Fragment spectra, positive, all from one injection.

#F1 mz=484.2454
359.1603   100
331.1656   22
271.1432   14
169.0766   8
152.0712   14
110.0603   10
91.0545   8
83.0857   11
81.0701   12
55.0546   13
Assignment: Ion C26H34N3O6+, likely [M+H]+ of C26H33N3O6; structure open. (p = 0.83). It comes off at 5.2 min.
Peak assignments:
359.1603 = C19H23N2O5+
331.1656 = C18H23N2O4+
271.1432 = C16H19N2O2+
169.0766 = C11H9N2+
152.0712 = C8H10NO2+
110.0603 = C6H8NO+
91.0545 = C7H7+
83.0857 = C6H11+
81.0701 = C6H9+
55.0546 = C4H7+

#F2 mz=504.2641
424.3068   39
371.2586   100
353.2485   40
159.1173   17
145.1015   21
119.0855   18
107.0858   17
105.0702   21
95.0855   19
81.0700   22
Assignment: Ion formula C24H42NO8S+; adduct and structure open. Likely class: Steroids and steroid derivatives. (p = 0.94). It comes off at 5.6 min.
Peak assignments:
424.3068 = C24H42NO5+ (SO3 lost)
159.1173 = C12H15+
145.1015 = C11H13+
119.0855 = C9H11+
107.0858 = C8H11+
105.0702 = C8H9+
95.0855 = C7H11+
81.0700 = C6H9+

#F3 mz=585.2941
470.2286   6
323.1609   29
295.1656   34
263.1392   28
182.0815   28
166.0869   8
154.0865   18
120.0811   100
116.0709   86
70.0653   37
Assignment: Ion C30H41N4O8+, likely [M+H]+ of C30H40N4O8; structure open. (p = 0.89). It comes off at 5.3 min.
Peak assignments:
470.2286 = C25H32N3O6+
323.1609 = C16H23N2O5+
295.1656 = C15H23N2O4+
263.1392 = C14H19N2O3+
182.0815 = C9H12NO3+
166.0869 = C9H12NO2+
154.0865 = C8H12NO2+
120.0811 = C8H10N+
116.0709 = C5H10NO2+
70.0653 = C4H8N+

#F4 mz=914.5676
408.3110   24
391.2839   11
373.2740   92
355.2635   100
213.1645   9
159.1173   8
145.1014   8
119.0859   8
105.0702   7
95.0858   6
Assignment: Fragments with one fitting formula: 159.1173 C12H15+, 145.1014 C11H13+, 119.0859 C9H11+, 105.0702 C8H9+, 95.0858 C7H11+. It comes off at 5.6 min.

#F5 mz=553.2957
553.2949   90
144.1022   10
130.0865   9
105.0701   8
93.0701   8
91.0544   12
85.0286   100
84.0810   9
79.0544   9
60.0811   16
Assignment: Fragments with one fitting formula: 105.0701 C8H9+, 93.0701 C7H9+, 91.0544 C7H7+, 85.0286 C4H5O2+, 84.0810 C5H10N+, 79.0544 C6H7+, 60.0811 C3H10N+. Possible markers: 85.0286 (the acylcarnitine marker). Ranked ion formulas (unconfirmed): C28H45N2O7S+ 0.20. It comes off at 5.5 min.

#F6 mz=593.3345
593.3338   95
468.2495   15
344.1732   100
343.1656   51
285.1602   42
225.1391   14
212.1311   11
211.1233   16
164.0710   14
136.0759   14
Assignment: Ion C33H45N4O6+, likely [M+H]+ of C33H44N4O6; structure open. Likely class: Tetrapyrroles and derivatives. (p = 0.74). It comes off at 5.4 min.
Ranked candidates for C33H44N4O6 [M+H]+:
CCC1=C(C)C(CC2=NC(=Cc3[nH]c(CC4NC(=O)C(C)C4CC)c(C)c3CCC(=O)O)C(CCC(=O)O)=C2C)NC1=O (in silico) (17%)
not listed (83%)
Peak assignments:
593.3338 = C33H45N4O6+ (precursor)
468.2495 = C26H34N3O5+
344.1732 = C19H24N2O4+•
343.1656 = C19H23N2O4+
285.1602 = C17H21N2O2+
225.1391 = C15H17N2+
212.1311 = C14H16N2+•
211.1233 = C14H15N2+
164.0710 = C9H10NO2+
136.0759 = C8H10NO+

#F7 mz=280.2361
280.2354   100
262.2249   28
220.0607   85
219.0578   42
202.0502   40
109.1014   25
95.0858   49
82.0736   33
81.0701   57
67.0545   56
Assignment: Best ion formula, uncertain: C18H31O2+. The selected precursor is its M+1 isotope peak. It comes off at 5.4 min.

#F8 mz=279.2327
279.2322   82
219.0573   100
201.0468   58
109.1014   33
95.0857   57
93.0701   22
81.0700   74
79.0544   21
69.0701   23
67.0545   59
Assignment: Ion formula C18H31O2+; adduct and structure open. (p = 1.00). It comes off at 5.4 min.
Peak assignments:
279.2322 = C18H31O2+ (precursor)
109.1014 = C8H13+
95.0857 = C7H11+
93.0701 = C7H9+
81.0700 = C6H9+
79.0544 = C6H7+
69.0701 = C5H9+
67.0545 = C5H7+

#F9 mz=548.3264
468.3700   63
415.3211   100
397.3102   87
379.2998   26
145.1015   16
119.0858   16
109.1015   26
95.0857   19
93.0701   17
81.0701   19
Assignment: Ion formula C27H50NO8S+; adduct and structure open. Likely class: Steroids and steroid derivatives. (p = 1.00). It comes off at 5.6 min.
Peak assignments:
468.3700 = C27H50NO5+ (SO3 lost)
145.1015 = C11H13+
119.0858 = C9H11+
109.1015 = C8H13+
95.0857 = C7H11+
93.0701 = C7H9+
81.0701 = C6H9+

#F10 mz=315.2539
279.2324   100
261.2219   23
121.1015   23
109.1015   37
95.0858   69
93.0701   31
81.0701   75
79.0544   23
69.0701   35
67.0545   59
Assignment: A weak lead: FA 18:1;O2, C18H34O4, [M+H]+. (p = 0.55). It comes off at 5.4 min.
Peak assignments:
279.2324 = C18H31O2+ (2 H2O lost)
261.2219 = C18H29O+ (3 H2O lost)
109.1015 = C8H13+
95.0858 = C7H11+
93.0701 = C7H9+
81.0701 = C6H9+
79.0544 = C6H7+
69.0701 = C5H9+
67.0545 = C5H7+

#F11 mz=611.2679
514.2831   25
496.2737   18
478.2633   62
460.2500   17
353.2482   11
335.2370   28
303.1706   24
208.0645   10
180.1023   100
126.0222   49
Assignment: Ion C26H47N2O10S2+, likely [M+NH4]+ of C26H43NO10S2; structure open. (p = 0.81). It comes off at 5.3 min.
Ranked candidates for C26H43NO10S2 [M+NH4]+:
CC(CCC(=O)NCCS(=O)(=O)O)C1CCC2C3C(=O)CC4CC(OS(=O)(=O)O)CCC4(C)C3CC(O)C12C (in silico) (6%)
CC(CCC(=O)NCCS(=O)(=O)O)C1CCC2C3C(OS(=O)(=O)O)CC4CC(=O)CCC4(C)C3CC(O)C12C (in silico) (4%)
not listed (90%)
Peak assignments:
514.2831 = C26H44NO7S+ (H3NO3S lost)
478.2633 = C22H40NO10+
460.2500 = C23H40O7S+•
303.1706 = C17H23N2O3+
208.0645 = C7H14NO4S+
180.1023 = C10H14NO2+
126.0222 = C2H8NO3S+

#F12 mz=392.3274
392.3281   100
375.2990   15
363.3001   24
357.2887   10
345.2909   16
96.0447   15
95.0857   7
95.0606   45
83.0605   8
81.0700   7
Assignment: Best ion formula, uncertain: C23H42N3O2+. (p = 0.54). It comes off at 5.3 min.
Peak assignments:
392.3281 = C23H42N3O2+ (precursor)
363.3001 = C22H39N2O2+ (CH3N lost)
345.2909 = C22H37N2O+ (CH5NO lost)
96.0447 = C5H6NO+
95.0857 = C7H11+
95.0606 = C5H7N2+
83.0605 = C4H7N2+
81.0700 = C6H9+

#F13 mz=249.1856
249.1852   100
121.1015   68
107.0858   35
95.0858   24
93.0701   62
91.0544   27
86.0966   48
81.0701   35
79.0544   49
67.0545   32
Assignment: Fragments with one fitting formula: 107.0858 C8H11+, 95.0858 C7H11+, 93.0701 C7H9+, 91.0544 C7H7+, 86.0966 C5H12N+, 81.0701 C6H9+, 79.0544 C6H7+, 67.0545 C5H7+. Possible markers: 91.0544 (benzyl or tropylium), 86.0966 (leucine or isoleucine immonium). It comes off at 5.5 min.

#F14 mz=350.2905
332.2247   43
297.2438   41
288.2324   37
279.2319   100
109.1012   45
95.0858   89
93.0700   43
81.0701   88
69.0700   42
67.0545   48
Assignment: Ion formula C18H40NO5+; adduct and structure open. Likely class: Fatty Acyls. This scan alone may not settle the call. (p = 0.92). It comes off at 5.4 min.
Peak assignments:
297.2438 = C18H33O3+ (2 H2O + NH3 lost)
279.2319 = C18H31O2+ (H9NO3 lost)
109.1012 = C8H13+
95.0858 = C7H11+
93.0700 = C7H9+
81.0701 = C6H9+
69.0700 = C5H9+
67.0545 = C5H7+

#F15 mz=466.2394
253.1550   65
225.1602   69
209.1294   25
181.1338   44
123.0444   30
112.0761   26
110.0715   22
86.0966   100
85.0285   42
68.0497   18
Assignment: Fragments with one fitting formula: 123.0444 C7H7O2+, 112.0761 C6H10NO+, 86.0966 C5H12N+, 85.0285 C4H5O2+, 68.0497 C4H6N+. Possible markers: 86.0966 (leucine or isoleucine immonium). It comes off at 5.6 min.

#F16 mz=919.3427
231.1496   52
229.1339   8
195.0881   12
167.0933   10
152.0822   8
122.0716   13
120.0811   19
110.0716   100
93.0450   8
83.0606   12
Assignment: Fragments with one fitting formula: 120.0811 C8H10N+, 93.0450 C5H5N2+, 83.0606 C4H7N2+. Possible markers: 120.0811 (phenylalanine immonium). It comes off at 5.2 min.

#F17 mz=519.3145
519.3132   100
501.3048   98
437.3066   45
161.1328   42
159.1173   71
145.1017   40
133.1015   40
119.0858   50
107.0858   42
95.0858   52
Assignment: Best ion formula, uncertain: C25H47N2O7S+. This ion alone may not settle the call. (p = 0.52). It comes off at 5.5 min.
Peak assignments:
519.3132 = C25H47N2O7S+ (precursor)
437.3066 = C21H45N2O5S+ (C4H2O2 lost)
161.1328 = C12H17+
159.1173 = C12H15+
145.1017 = C11H13+
133.1015 = C10H13+
119.0858 = C9H11+
107.0858 = C8H11+
95.0858 = C7H11+

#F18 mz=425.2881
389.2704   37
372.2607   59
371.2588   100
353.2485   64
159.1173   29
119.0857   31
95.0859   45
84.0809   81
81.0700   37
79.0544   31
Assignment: Fragments with one fitting formula: 159.1173 C12H15+, 119.0857 C9H11+, 95.0859 C7H11+, 84.0809 C5H10N+, 81.0700 C6H9+, 79.0544 C6H7+. Possible markers: 84.0809 (lysine or pipecolate immonium). It comes off at 5.3 min.

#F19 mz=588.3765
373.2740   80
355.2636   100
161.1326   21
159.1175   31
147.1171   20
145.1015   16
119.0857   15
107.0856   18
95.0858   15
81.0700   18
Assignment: Ion formula C30H54NO10+; adduct and structure open. (p = 0.99). It comes off at 5.2 min.
Peak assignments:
161.1326 = C12H17+
159.1175 = C12H15+
147.1171 = C11H15+
145.1015 = C11H13+
119.0857 = C9H11+
107.0856 = C8H11+
95.0858 = C7H11+
81.0700 = C6H9+

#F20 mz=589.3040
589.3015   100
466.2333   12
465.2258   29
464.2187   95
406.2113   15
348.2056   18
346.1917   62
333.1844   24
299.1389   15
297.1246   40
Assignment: Ion C33H41N4O6+, likely [M+H]+ of C33H40N4O6; structure open. Likely class: Tetrapyrroles and derivatives. (p = 0.82). It comes off at 5.3 min.
Ranked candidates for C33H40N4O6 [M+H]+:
CC=C1C(=CC2=NC(=Cc3[nH]c(CC4NC(=O)C(CC)=C4C)c(C)c3CCC(=O)O)C(CCC(=O)O)=C2C)NC(=O)C1C (in silico) (10%)
not listed (90%)
Peak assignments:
589.3015 = C33H41N4O6+ (precursor)
466.2333 = C26H32N3O5+
464.2187 = C26H30N3O5+
348.2056 = C19H28N2O4+•
346.1917 = C22H24N3O+
299.1389 = C17H19N2O3+
297.1246 = C17H17N2O3+

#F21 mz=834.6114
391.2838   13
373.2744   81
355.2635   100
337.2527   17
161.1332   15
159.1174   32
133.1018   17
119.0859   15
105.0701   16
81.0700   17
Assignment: [2M+NH4]+ of C24H40O5; best candidate, uncertain: cholic acid, CC(CCC(=O)O)C1CCC2C3C(O)CC4CC(O)CCC4(C)C3CC(O)C12C. This ion alone may not settle the call. (p = 0.53). It comes off at 5.6 min.
Peak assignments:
391.2838 = C24H39O4+
373.2744 = C24H37O3+
355.2635 = C24H35O2+
337.2527 = C24H33O+
161.1332 = C12H17+
159.1174 = C12H15+
133.1018 = C10H13+
119.0859 = C9H11+
105.0701 = C8H9+
81.0700 = C6H9+

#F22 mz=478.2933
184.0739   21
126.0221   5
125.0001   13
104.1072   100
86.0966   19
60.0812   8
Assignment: Ion C23H45NO7P+, likely [M+H]+ of C23H44NO7P; structure open. (p = 0.84). It comes off at 5.2 min.
Peak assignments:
184.0739 = C5H15NO4P+
125.0001 = C2H6O4P+
104.1072 = C5H14NO+
86.0966 = C5H12N+
60.0812 = C3H10N+

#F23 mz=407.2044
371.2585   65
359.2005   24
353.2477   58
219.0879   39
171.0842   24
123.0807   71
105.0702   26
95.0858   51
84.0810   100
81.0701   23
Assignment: Ion C18H35N2O4S2+, likely [M+H]+ of C18H34N2O4S2; structure open. (p = 0.77). It comes off at 5.3 min.
Peak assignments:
359.2005 = C17H31N2O4S+ (CH4S lost)
219.0879 = C10H19OS2+
171.0842 = C9H15OS+
123.0807 = C8H11O+
105.0702 = C8H9+
95.0858 = C7H11+
84.0810 = C5H10N+
81.0701 = C6H9+

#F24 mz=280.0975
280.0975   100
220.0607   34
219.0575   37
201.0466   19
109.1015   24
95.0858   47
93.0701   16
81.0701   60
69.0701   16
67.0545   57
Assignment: Fragments with one fitting formula: 95.0858 C7H11+, 93.0701 C7H9+, 81.0701 C6H9+, 69.0701 C5H9+, 67.0545 C5H7+. It comes off at 5.4 min.

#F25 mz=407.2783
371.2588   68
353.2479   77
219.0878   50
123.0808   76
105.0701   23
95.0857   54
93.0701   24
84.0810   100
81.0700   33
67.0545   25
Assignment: Fragments with one fitting formula: 123.0808 C8H11O+, 105.0701 C8H9+, 95.0857 C7H11+, 93.0701 C7H9+, 84.0810 C5H10N+, 81.0700 C6H9+, 67.0545 C5H7+. Possible markers: 84.0810 (lysine or pipecolate immonium). It comes off at 5.3 min.

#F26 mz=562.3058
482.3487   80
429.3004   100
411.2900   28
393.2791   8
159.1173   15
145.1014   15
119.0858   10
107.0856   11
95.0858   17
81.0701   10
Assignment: Best ion formula, uncertain: C27H48NO9S+. (p = 0.76). It comes off at 5.6 min.
Peak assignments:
482.3487 = C27H48NO6+ (SO3 lost)
159.1173 = C12H15+
145.1014 = C11H13+
119.0858 = C9H11+
107.0856 = C8H11+
95.0858 = C7H11+
81.0701 = C6H9+

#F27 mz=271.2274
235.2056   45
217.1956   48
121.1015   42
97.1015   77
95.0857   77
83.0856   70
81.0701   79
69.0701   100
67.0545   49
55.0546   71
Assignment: Ion formula C16H31O3+; adduct and structure open. (p = 1.00). It comes off at 5.6 min.
Peak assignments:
235.2056 = C16H27O+ (2 H2O lost)
217.1956 = C16H25+ (3 H2O lost)
97.1015 = C7H13+
95.0857 = C7H11+
83.0856 = C6H11+
81.0701 = C6H9+
69.0701 = C5H9+
67.0545 = C5H7+
55.0546 = C4H7+

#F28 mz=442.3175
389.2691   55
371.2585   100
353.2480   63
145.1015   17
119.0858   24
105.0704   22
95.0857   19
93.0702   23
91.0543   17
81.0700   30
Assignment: [M+NH4]+ of C24H40O6; a weak lead is alpha-Phocaecholic acid, CC(CC(O)C(=O)O)C1CCC2C3C(O)CC4CC(O)CCC4(C)C3CC(O)C12C or something close to it. (p = 0.51). It comes off at 5.5 min.
Ranked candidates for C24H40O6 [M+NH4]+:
alpha-Phocaecholic acid, CC(CC(O)C(=O)O)C1CCC2C3C(O)CC4CC(O)CCC4(C)C3CC(O)C12C (30%)
CC(CC(O)C(=O)O)C1CC(O)C2C3C(O)CC4CC(O)CCC4(C)C3CCC12C (11%)
1b,3a,7b-Trihydroxy-5b-cholanoic acid, CC12CCC3C(C(O)CC4CC(O)CC(O)C43C)C1CCC2C(O)CCCC(=O)O (8%)
CC(CCC(=O)O)C1CCC2C3C(O)CC4CC(O)CCC4(CO)C3CC(O)C12C (4%)
CC(CCC(=O)O)C1(O)CCC2C3C(O)CC4CC(O)CCC4(C)C3CC(O)C21C (3%)
not listed (44%)
Peak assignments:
389.2691 = C24H37O4+ (2 H2O + NH3 lost)
371.2585 = C24H35O3+ (H9NO3 lost)
353.2480 = C24H33O2+ (H11NO4 lost)
145.1015 = C11H13+
119.0858 = C9H11+
105.0704 = C8H9+
95.0857 = C7H11+
93.0702 = C7H9+
91.0543 = C7H7+
81.0700 = C6H9+

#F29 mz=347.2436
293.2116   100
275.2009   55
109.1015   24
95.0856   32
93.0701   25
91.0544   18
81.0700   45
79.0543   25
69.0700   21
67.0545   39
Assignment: Ion C18H35O6+, likely [M+H]+ of C18H34O6; structure open. (p = 0.97). It comes off at 5.3 min.
Ranked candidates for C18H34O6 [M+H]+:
Phloionic acid, O=C(O)CCCCCCCC(O)C(O)CCCCCCCC(=O)O (30%)
not listed (70%)
Peak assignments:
293.2116 = C18H29O3+ (3 H2O lost)
275.2009 = C18H27O2+ (H8O4 lost)
109.1015 = C8H13+
95.0856 = C7H11+
93.0701 = C7H9+
91.0544 = C7H7+
81.0700 = C6H9+
79.0543 = C6H7+
69.0700 = C5H9+
67.0545 = C5H7+

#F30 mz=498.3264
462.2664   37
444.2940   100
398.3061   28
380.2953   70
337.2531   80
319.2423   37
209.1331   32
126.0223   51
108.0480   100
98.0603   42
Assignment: [M+H]+ of C27H47NO5S; best candidate, uncertain: CC(CCC(=O)NCCS(C)=O)C1CCC2C3C(O)CC4CC(O)CCC4(C)C3CC(O)C12C. (p = 0.58). It comes off at 5.5 min.
Ranked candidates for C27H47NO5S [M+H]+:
CC(CCC(=O)NCCS(C)=O)C1CCC2C3C(O)CC4CC(O)CCC4(C)C3CC(O)C12C (58%)
not listed (42%)
Peak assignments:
444.2940 = C27H42NO2S+ (3 H2O lost)
398.3061 = C26H40NO2+
380.2953 = C26H38NO+
337.2531 = C24H33O+
319.2423 = C24H31+
209.1331 = C16H17+
126.0223 = C2H8NO3S+
108.0480 = C3H10NOS+
98.0603 = C5H8NO+

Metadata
Species: Mus musculus
Acquired on: Q Exactive
Study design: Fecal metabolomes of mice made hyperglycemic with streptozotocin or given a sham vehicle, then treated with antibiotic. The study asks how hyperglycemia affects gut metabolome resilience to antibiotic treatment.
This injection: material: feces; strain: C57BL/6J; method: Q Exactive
Dataset: Hyperglycemic Gut Antibiotic Resilience
Tags: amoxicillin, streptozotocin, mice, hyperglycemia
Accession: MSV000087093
